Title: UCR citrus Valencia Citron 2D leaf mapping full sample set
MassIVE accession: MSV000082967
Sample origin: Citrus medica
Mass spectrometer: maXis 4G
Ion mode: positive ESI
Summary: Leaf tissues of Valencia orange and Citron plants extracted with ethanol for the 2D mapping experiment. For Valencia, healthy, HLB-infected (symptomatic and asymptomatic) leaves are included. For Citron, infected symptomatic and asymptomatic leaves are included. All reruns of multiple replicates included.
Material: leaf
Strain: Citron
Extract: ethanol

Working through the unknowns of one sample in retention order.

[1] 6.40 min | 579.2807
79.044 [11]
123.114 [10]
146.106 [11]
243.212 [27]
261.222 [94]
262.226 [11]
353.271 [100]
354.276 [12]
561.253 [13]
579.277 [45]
Tentative composition C27H47O11S+. A better scan would help confirm this.

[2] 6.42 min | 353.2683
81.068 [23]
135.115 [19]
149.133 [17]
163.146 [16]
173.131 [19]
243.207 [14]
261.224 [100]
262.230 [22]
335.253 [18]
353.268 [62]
Ion formula C21H37O4+; adduct and structure open.

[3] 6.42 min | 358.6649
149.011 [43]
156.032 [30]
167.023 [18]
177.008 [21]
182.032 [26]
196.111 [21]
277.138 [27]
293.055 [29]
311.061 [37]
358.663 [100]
Unassigned.

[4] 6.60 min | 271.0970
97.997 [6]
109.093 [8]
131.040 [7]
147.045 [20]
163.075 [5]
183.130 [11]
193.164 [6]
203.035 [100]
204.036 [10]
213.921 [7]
Tentatively isoimperatorin, CC(C)=CCOc1c2ccoc2cc2oc(=O)ccc12 or a related isomer (C16H14O4, [M+H]+). A better scan would help confirm this.
Chance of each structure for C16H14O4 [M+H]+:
- isoimperatorin, CC(C)=CCOc1c2ccoc2cc2oc(=O)ccc12, p=32%
- Imperatorin, CC(C)=CCOc1c2occc2cc2ccc(=O)oc12, p=25%
- Heratomin, CC(C)=CCOc1cc2ccc(=O)oc2c2ccoc12, p=5%
- 5-(3-methylbut-2-enoxy)furo[3,2-g]chromen-7-one, CC(C)=CCOc1cc(=O)oc2cc3occc3cc12, p=4%
- Lanatin, CC(C)=CCOc1cc2occc2c2oc(=O)ccc12, p=3%
- other, p=31%
Assigned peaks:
- 203.035: C11H7O4+ (loss of C5H8)
- 163.075: C10H11O2+

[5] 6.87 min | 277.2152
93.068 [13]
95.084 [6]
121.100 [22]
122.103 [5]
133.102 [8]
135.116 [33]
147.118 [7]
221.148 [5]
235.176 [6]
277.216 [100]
Tentative composition C18H29O2+.

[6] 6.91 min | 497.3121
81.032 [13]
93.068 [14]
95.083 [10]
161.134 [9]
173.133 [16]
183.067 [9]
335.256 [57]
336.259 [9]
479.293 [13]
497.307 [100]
Tentative composition C27H45O8+. A better scan would help confirm this.

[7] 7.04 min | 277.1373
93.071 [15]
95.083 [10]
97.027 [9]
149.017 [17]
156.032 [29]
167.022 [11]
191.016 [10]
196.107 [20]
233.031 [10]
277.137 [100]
Not annotated.

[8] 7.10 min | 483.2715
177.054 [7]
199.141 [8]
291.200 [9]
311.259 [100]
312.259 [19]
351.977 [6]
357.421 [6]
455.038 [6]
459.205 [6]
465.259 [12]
Likely formula C22H43O9P ([M+H]+, ion C22H44O9P+). A better scan would help confirm this.
Assigned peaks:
- 465.259: C22H42O8P+ (loss of H2O)
- 311.259: C19H35O3+
- 177.054: C10H9O3+

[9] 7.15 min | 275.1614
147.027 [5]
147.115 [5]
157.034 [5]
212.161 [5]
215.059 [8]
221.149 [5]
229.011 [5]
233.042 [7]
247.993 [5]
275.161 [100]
Ion formula C15H24NaO3+; adduct and structure open. Another ion of the same compound would help confirm this.

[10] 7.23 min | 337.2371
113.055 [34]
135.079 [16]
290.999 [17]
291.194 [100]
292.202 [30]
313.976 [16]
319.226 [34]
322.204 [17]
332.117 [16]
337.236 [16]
Ion formula C20H33O4+; adduct and structure open.

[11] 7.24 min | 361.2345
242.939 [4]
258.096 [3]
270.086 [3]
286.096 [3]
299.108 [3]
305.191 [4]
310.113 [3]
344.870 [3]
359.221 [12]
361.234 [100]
Tentative composition C20H34NaO4+. A better scan would help confirm this.

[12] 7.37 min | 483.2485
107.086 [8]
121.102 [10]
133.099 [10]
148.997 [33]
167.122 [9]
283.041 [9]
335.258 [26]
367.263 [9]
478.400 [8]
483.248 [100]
Likely formula C23H41O7P ([M+Na]+, ion C23H41NaO7P+). Another ion of the same compound would help confirm this.
Assigned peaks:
- 483.248: precursor
- 335.258: C21H35O3+
- 148.997: C2H7NaO4P+
- 121.102: C9H13+
- 107.086: C8H11+

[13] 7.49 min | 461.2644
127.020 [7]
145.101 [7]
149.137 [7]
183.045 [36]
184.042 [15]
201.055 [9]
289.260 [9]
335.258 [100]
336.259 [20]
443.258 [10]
Tentative composition C23H42O7P+.
Chance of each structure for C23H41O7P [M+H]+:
- CCC=CCC=CCC=CCCCCCCCC(=O)OCC(O)COP(=O)(O)OCC, p=38%
- CCCCCC=CCC=CCC=CCCCCC(=O)OCC(O)COP(=O)(O)OCC, p=12%
- other, p=50%
Assigned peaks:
- 443.258: C23H40O6P+ (loss of H2O)
- 335.258: C21H35O3+
- 201.055: C12H9O3+
- 183.045: C12H7O2+
- 145.101: C11H13+

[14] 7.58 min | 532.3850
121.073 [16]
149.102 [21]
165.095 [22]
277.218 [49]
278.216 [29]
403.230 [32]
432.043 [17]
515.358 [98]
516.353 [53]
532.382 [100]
Ion formula C28H54NO8+; adduct and structure open. A better scan would help confirm this.

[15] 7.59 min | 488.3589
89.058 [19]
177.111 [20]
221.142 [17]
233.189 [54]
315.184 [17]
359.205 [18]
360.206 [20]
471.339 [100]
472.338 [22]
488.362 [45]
Ion formula C26H50NO7+; adduct and structure open. A better scan would help confirm this.

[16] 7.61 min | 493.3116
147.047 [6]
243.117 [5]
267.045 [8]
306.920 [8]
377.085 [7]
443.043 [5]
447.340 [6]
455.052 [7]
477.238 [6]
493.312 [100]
Tentative composition C26H46NaO7+. Another ion of the same compound would help confirm this.

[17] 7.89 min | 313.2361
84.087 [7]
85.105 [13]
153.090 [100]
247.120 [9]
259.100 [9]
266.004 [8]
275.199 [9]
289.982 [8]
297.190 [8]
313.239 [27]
Tentative composition C18H33O4+.
Assigned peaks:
- 313.239: precursor
- 153.090: C9H13O2+

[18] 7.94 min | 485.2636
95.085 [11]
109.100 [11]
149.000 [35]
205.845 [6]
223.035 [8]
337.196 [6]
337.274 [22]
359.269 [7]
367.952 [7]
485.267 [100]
[M+Na]+ of C23H43O7P; probably CCCCCC=CCC=CCCCCCCCC(=O)OCC(O)COP(=O)(O)OCC or a near isomer. Class: Glycerophospholipids.
Chance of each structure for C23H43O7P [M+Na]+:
- CCCCCC=CCC=CCCCCCCCC(=O)OCC(O)COP(=O)(O)OCC, p=71%
- other, p=29%
Assigned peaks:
- 485.267: precursor
- 337.274: C21H37O3+
- 109.100: C8H13+
- 95.085: C7H11+

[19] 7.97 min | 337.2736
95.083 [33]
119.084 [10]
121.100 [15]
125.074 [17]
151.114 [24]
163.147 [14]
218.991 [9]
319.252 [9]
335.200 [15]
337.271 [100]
Tentative composition C21H37O3+. May be an in-source fragment.

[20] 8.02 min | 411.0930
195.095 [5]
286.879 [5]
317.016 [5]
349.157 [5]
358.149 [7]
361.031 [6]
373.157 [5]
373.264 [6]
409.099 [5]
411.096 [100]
Tentative composition C22H16N2NaO5+. A better scan would help confirm this.

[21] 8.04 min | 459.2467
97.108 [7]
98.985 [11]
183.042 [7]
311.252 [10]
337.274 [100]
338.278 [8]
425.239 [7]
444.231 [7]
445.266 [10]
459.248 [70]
Ion formula C21H41NaO7P+; adduct and structure open. Another ion of the same compound would help confirm this.

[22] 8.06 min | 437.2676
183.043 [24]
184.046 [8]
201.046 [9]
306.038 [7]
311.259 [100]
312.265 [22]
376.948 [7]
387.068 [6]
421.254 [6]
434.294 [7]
Likely formula C21H41O7P ([M+H]+, ion C21H42O7P+). A better scan would help confirm this.
Chance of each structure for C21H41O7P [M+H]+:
- CCCCCCC=CCCCCCCCC(=O)OCC(O)COP(=O)(O)OCC (in silico), p=15%
- other, p=85%
Assigned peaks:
- 311.259: C19H35O3+

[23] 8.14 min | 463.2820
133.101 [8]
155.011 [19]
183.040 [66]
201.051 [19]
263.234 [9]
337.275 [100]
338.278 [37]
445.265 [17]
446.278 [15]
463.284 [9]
[M+H]+ of C23H43O7P; probably CCCCCC=CCC=CCCCCCCCC(=O)OCC(O)COP(=O)(O)OCC or a near isomer.
Chance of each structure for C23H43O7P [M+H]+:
- CCCCCC=CCC=CCCCCCCCC(=O)OCC(O)COP(=O)(O)OCC, p=72%
- other, p=28%
Assigned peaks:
- 463.284: precursor
- 337.275: C21H37O3+
- 201.051: C5H14O6P+
- 183.040: C5H12O5P+
- 133.101: C10H13+

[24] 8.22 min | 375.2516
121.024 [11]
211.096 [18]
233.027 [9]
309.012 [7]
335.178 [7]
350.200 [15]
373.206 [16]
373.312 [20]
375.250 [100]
Ion formula C21H36NaO4+; adduct and structure open. Another ion of the same compound would help confirm this.

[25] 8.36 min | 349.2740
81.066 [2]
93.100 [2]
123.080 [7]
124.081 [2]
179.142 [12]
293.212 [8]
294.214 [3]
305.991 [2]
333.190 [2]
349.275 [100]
Tentative composition C22H37O3+.
Assigned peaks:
- 349.275: precursor
- 293.212: C18H29O3+ (loss of C4H8)
- 179.142: C12H19O+
- 123.080: C8H11O+

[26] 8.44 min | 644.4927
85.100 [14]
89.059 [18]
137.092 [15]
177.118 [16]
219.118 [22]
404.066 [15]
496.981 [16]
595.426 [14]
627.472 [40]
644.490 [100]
Tentative composition C32H70NO11+. A better scan would help confirm this.

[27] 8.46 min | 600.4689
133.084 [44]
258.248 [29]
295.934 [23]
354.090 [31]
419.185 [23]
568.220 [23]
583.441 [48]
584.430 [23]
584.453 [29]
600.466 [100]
Tentative composition C30H66NO10+. Much of the strong signal is not assigned to this ion.

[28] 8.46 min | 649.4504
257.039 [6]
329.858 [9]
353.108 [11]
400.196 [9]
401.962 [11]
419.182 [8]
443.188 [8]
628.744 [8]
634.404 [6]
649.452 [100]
Tentative composition C32H66NaO11+. Another ion of the same compound would help confirm this.

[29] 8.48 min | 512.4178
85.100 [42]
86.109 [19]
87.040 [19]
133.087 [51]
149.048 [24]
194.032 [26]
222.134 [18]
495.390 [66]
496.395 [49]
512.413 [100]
Tentative composition C26H58NO8+.

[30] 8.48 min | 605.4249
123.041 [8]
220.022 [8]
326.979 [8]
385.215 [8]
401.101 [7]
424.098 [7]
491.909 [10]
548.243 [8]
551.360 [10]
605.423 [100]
Tentative composition C30H62NaO10+. Another ion of the same compound would help confirm this.

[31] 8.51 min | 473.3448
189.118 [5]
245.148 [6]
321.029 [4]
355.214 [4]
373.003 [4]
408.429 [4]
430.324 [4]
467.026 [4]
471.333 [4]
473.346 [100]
Ion formula C24H50NaO7+; adduct and structure open. Another ion of the same compound would help confirm this.

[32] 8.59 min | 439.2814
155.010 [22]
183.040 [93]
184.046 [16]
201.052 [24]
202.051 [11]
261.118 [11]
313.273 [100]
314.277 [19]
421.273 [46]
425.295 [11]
Tentatively CCCCCCCCCCCCCCCC(=O)OCC(O)COP(=O)(O)OCC or a related isomer (C21H43O7P, [M+H]+).
Chance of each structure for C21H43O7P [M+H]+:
- CCCCCCCCCCCCCCCC(=O)OCC(O)COP(=O)(O)OCC, p=57%
- CCCCCCCCCCCCCCCC(=O)OCC(O)COP(=O)(OC)OC, p=9%
- other, p=34%
Assigned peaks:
- 421.273: C21H42O6P+ (loss of H2O)
- 313.273: C19H37O3+
- 183.040: C5H12O5P+
- 155.010: C3H8O5P+

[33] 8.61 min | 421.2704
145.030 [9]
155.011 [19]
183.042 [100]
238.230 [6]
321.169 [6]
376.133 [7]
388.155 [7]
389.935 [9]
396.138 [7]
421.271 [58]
Tentative composition C21H42O6P+. Another ion of the same compound would help confirm this.
Assigned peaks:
- 421.271: precursor
- 183.042: C5H12O5P+
- 155.011: C3H8O5P+

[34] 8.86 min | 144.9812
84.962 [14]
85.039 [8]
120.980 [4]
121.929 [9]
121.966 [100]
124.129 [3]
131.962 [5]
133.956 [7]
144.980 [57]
Tentative composition C2H7ClO3P+. A better scan would help confirm this. Much of the strong signal is not assigned to this ion.
